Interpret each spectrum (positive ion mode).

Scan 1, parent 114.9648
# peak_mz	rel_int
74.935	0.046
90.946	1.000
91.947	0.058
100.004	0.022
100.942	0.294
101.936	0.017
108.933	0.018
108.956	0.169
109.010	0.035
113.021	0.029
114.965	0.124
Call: Reads as inorganic or metal-containing ion. Retention time: 7.2 min.

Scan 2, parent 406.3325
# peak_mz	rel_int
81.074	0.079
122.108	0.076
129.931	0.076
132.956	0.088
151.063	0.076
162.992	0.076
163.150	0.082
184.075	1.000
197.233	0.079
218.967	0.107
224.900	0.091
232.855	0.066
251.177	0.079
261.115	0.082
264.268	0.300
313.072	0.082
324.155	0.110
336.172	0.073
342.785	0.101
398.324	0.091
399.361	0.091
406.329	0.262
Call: Ranked ion formulas (unconfirmed): C25H44NO3+ 0.14. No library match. Retention time: 7.6 min.

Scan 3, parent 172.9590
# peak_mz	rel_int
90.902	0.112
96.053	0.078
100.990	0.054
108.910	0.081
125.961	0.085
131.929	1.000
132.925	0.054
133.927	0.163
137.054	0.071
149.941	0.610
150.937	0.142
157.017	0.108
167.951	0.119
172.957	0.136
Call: Reads as inorganic or metal-containing ion. Retention time: 5.9 min.

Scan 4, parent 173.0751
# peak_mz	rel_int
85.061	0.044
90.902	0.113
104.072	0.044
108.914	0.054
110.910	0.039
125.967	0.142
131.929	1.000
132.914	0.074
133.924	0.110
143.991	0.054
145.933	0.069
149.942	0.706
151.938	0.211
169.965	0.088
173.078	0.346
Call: Reads as inorganic or metal-containing ion. Retention time: 6.5 min.

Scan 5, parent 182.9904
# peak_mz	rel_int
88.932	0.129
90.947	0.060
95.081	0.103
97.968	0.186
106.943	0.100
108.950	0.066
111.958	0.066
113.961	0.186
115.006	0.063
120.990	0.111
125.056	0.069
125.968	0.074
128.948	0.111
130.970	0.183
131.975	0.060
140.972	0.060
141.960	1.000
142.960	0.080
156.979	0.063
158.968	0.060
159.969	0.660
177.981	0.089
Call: Reads as inorganic or metal-containing ion. Retention time: 5.9 min.

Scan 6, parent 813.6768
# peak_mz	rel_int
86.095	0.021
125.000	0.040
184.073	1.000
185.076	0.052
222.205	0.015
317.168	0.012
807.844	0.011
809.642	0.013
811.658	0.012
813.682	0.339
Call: Likely the lipid SM 42:3;O2 (C47H91N2O6P, [M+H]+). The selected precursor is its M+2 isotope peak. Retention time: 7.7 min.

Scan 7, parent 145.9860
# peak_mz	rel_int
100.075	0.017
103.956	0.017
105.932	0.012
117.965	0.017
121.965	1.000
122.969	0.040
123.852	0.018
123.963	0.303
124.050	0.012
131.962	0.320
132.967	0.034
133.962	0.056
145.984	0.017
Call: Reads as inorganic or metal-containing ion. Retention time: 8.6 min.

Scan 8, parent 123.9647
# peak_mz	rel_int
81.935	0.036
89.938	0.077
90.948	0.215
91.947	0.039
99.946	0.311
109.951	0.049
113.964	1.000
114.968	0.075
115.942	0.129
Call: Reads as inorganic or metal-containing ion. Retention time: 7.5 min.

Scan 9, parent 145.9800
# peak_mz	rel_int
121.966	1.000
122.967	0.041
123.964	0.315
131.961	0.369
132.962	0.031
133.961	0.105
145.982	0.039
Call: Reads as inorganic or metal-containing ion. Retention time: 9.6 min.

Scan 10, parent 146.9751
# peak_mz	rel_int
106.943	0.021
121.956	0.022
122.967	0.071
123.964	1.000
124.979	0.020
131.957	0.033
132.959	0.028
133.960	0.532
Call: Reads as inorganic or metal-containing ion. Retention time: 8.9 min.

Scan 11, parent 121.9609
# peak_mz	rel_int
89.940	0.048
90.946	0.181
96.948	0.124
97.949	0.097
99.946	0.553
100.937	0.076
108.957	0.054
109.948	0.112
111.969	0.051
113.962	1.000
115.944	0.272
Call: Reads as inorganic or metal-containing ion. Retention time: 7.3 min.

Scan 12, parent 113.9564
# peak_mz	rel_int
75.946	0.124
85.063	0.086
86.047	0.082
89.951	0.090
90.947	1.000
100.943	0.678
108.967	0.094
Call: Reads as inorganic or metal-containing ion. Retention time: 4.6 min.

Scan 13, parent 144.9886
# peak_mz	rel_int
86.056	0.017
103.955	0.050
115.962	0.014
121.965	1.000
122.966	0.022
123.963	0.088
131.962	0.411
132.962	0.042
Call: Reads as inorganic or metal-containing ion. Retention time: 8.6 min.

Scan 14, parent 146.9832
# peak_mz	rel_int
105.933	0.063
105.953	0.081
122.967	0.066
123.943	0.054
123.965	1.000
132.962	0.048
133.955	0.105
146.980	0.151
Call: Reads as inorganic or metal-containing ion. Retention time: 7.7 min.

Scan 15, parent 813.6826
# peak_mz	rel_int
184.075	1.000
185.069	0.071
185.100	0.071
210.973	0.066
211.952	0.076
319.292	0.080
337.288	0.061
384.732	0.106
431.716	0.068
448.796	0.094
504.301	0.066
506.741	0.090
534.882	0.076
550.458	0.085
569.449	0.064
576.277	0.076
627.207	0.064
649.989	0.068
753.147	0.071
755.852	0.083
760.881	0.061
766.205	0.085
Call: Likely the lipid SM 42:2;O2 (C47H93N2O6P, [M+H]+). Retention time: 6.1 min.
Annotated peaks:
  184.075 C12H10NO+
  337.288 C25H37+
  550.458 C30H65NO5P+

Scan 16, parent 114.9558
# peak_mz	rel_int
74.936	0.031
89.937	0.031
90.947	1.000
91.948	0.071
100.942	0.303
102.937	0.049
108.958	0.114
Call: Reads as inorganic or metal-containing ion. Retention time: 7.3 min.

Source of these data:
Sample metadata: blank injection
